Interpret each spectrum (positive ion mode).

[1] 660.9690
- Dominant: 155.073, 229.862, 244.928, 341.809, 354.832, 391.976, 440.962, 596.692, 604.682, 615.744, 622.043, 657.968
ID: Likely inorganic or metal-containing ion. Estimated probability 0.65. RT 1.3 min.

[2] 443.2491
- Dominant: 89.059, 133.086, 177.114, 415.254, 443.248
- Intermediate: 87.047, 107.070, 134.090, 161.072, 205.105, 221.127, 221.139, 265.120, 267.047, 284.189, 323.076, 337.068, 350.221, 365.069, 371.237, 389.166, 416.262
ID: C19H39O11+; most likely C19H38O11 as [M+H]+. No structure assigned. This scan alone may not settle the call. Estimated probability 0.73. RT 3.0 min.
Ranked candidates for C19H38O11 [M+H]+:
- O=C(O)CCOCCOCCOCCOCCOCCOCCOCCOCCO (27%)
- COC(=O)COCCOCCOCCOCCOCCOCCOCCOCCO (7%)
- something else (66%)

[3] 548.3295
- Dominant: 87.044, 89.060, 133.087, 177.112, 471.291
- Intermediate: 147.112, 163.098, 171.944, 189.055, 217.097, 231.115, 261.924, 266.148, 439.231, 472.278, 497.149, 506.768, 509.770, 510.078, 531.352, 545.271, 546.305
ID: Best ion formula, uncertain: C23H50NO13+. This scan alone may not settle the call. RT 3.3 min.

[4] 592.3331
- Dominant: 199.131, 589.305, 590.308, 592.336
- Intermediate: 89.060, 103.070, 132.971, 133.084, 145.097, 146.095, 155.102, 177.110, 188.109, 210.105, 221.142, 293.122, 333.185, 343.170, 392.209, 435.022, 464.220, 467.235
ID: Best ion formula, uncertain: C28H50NO12+. This spectrum alone may not be enough to confirm it. RT 4.2 min.

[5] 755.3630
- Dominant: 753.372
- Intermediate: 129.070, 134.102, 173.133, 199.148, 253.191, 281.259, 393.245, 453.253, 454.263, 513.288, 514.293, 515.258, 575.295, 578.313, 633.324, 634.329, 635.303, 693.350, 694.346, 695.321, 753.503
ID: Low-mass fragments fit 173.133 C13H17+, 129.070 C10H9+. RT 5.8 min.

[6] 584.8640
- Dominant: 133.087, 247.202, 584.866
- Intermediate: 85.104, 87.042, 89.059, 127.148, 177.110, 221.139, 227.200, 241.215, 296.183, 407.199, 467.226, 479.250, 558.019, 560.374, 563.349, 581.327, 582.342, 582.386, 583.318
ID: Low-mass fragments fit 127.148 C9H19+, 89.059 C4H9O2+. RT 6.6 min.

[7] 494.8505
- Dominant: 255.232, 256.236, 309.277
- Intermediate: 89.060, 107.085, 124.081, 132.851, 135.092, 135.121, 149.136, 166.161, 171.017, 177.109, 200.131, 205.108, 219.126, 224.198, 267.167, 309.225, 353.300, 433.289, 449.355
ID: Low-mass fragments fit 107.085 C8H11+, 89.060 C4H9O2+. RT 7.5 min.

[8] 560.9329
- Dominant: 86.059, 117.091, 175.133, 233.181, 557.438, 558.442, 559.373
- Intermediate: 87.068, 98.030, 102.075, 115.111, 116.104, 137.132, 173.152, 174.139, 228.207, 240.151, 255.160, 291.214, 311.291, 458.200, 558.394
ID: Low-mass fragments fit 137.132 C10H17+, 86.059 C4H8NO+. RT 8.5 min.

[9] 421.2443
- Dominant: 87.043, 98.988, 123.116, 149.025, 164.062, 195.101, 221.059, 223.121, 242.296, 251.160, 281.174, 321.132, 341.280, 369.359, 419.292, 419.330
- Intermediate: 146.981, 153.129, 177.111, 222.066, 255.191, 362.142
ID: Low-mass fragments fit 123.116 C9H15+, 87.043 C4H7O2+. RT 8.8 min.

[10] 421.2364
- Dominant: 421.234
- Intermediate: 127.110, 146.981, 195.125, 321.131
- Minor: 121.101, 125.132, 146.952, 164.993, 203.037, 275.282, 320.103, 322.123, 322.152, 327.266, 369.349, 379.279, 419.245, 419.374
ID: Low-mass fragments fit 125.132 C9H17+, 121.101 C9H13+. RT 9.0 min.

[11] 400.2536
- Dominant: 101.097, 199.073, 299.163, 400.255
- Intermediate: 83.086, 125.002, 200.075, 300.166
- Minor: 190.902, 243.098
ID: Ion formula C18H40O7P+; adduct and structure open. Class: Organic phosphoric acids and derivatives. The selected precursor is its M+1 isotope peak. Estimated probability 0.96. RT 9.3 min.

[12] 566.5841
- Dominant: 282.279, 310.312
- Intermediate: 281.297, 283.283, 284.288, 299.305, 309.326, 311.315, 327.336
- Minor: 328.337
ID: Formula candidates: C37H76NO2+ 0.21. RT 9.3 min.

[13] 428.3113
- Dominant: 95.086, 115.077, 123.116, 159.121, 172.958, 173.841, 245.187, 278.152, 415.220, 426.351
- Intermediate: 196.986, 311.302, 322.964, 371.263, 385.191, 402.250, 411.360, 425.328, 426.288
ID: Low-mass fragments fit 123.116 C9H15+, 95.086 C7H11+. RT 9.6 min.

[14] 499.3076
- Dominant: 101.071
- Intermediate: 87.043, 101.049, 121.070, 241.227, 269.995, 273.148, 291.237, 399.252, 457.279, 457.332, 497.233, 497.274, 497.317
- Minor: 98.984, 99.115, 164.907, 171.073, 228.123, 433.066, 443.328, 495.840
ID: Low-mass fragments fit 101.071 C4H9N2O+, 87.043 C4H7O2+. RT 9.7 min.

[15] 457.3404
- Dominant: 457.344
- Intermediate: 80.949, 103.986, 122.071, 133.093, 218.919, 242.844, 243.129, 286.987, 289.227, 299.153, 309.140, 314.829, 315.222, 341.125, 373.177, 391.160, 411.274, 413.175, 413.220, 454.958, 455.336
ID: Best ion formula, uncertain: C28H45N2O3+. This scan alone may not settle the call. RT 10.0 min.

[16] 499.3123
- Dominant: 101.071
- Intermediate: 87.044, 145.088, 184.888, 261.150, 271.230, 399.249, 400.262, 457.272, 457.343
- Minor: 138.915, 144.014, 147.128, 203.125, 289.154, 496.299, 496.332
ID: Low-mass fragments fit 101.071 C4H9N2O+, 87.044 C4H7O2+. RT 10.1 min.

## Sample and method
Organism or sample type: Homo sapiens
Acquired on: maXis impact HD
Material: stool (fecal swab)
Method: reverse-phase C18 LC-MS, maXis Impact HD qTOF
Extract: 90% ethanol-water
Dataset: American Gut Phase 1 - Metabolomics
